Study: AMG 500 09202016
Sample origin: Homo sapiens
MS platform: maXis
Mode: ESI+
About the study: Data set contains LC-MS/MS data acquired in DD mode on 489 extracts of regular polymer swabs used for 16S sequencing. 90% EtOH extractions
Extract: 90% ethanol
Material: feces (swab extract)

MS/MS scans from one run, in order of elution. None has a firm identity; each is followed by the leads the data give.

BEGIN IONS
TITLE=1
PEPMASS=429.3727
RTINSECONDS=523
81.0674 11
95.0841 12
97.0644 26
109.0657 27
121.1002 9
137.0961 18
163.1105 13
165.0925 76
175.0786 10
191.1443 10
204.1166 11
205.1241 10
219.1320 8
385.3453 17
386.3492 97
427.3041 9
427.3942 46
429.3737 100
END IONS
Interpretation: Composition C29H49O2+; not identified further. This scan alone may not settle the call.

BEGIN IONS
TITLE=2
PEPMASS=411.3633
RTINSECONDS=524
79.0532 7
81.0700 6 C6H9+
95.0846 5 C7H11+
97.0649 35 C6H9O+
109.0644 40 C7H9O+
109.0993 6
110.0671 4
119.0866 6
121.1016 5 C9H13+
123.0793 3
145.1019 3 C11H13+
157.1018 4 C12H13+
189.0925 5
217.1562 4
295.2443 3
299.2394 3
313.2473 11
411.3630 100 precursor
END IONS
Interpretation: Tentative composition C29H47O+. This scan alone may not settle the call. Confidence 0.88.
Possible structures for C29H46O [M+H]+ (probability): Stigmasta-4,22-dien-3-one, CCC(C=CC(C)C1CCC2C3CCC4=CC(=O)CCC4(C)C3CCC12C)C(C)C (0.13); C=C(CCC(C)C1CCC2C3CCC4=CC(=O)CCC4(C)C3CCC12C)C(C)(C)C (0.06); C=C(CCC(C)C1CCC2C3CCC4=CC(=O)CCC4(C)C3CCC12C)C(C)CC (0.03); C=C(C)C(C)(C)CCC(C)C1CCC2C3CCC4=CC(=O)CCC4(C)C3CCC12C (0.03); not listed (0.75)

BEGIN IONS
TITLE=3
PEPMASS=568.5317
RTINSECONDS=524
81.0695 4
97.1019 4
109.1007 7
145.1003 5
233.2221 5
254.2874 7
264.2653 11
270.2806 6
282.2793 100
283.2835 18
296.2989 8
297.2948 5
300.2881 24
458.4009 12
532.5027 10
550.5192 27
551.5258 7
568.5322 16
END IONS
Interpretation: Tentative formulas, best first: C35H70NO4+ (score 0.82, explains 35%). The first would be C35H69NO4 as [M+H]+. If C35H70NO4+: assigned ions: 550.5192 C35H68NO3+, 282.2793 C18H36NO+, 145.1003 C11H13+, 109.1007 C8H13+.

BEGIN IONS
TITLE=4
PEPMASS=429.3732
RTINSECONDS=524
81.0710 17
83.0862 13 C6H11+
85.1019 9 C6H13+
95.0861 15 C7H11+
97.0655 19 C6H9O+
109.0651 24 C7H9O+
133.1041 9
164.0797 14
165.0905 78 C10H13O2+
173.1295 11
203.1004 7
205.1263 9
219.1383 11 C14H19O2+
385.3453 47 C27H45O+ loss of C2H4O
386.3517 100
387.3507 8
427.3947 35
429.3708 69 precursor
END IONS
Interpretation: Composition C29H49O2+; not identified further. This scan alone may not settle the call. Confidence 0.94.

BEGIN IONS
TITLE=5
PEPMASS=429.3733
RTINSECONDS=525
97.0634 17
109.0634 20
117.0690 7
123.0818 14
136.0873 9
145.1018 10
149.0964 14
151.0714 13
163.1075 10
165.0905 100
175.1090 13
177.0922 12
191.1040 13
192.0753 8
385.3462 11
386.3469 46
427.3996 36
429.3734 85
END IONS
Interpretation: Composition C29H49O2+; not identified further.

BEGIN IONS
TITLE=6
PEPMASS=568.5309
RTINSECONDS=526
95.0853 7 C7H11+
97.1032 7
109.1012 11 C8H13+
119.0848 7 C9H11+
265.2706 12
270.2793 7 C17H36NO+
282.2798 100 C18H36NO+
283.2828 23
296.2956 8 C19H38NO+
300.2914 25
301.2889 8 C22H37+
326.2710 8
458.4005 16
508.5082 8 C33H66NO2+ loss of C2H4O2
532.5049 17
550.5172 17 C35H68NO3+ loss of H2O
551.5187 9
568.5354 21 precursor
END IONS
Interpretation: Ion C35H70NO4+, likely [M+H]+ of C35H69NO4; structure open. Confidence 0.85.

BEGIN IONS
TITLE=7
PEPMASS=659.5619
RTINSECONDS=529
83.0863 11 C6H11+
85.1009 10 C6H13+
95.0859 19 C7H11+
121.1003 14 C9H13+
123.1163 10 C9H15+
135.1171 25 C10H15+
149.1313 28
151.1503 10
163.1486 19 C12H19+
247.2410 12 C18H31+
249.1839 11 C16H25O2+
265.2548 21
283.2632 100 C18H35O2+
284.2654 18
299.2578 28 C18H35O3+
341.2845 16 C24H37O+
359.2943 83 C24H39O2+
360.2950 21
END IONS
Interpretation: Ion C42H75O5+, likely [M+H]+ of C42H74O5; structure open. Class: Steroids and steroid derivatives. Confidence 0.85.

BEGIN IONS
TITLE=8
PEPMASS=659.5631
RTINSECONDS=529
81.0699 9 C6H9+
83.0864 10 C6H11+
107.0839 8
121.1029 12
123.1168 13 C9H15+
135.1181 21
147.1165 12 C11H15+
149.1353 10
163.1496 13
177.1664 11
195.1361 18
265.2496 23
283.2642 54 C18H35O2+
299.2572 30 C18H35O3+
323.2725 10 C24H35+
341.2861 18
359.2960 100 C24H39O2+
360.2942 13
END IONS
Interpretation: Ion C42H75O5+, likely [M+H]+ of C42H74O5; structure open. This scan alone may not settle the call. Confidence 0.82.
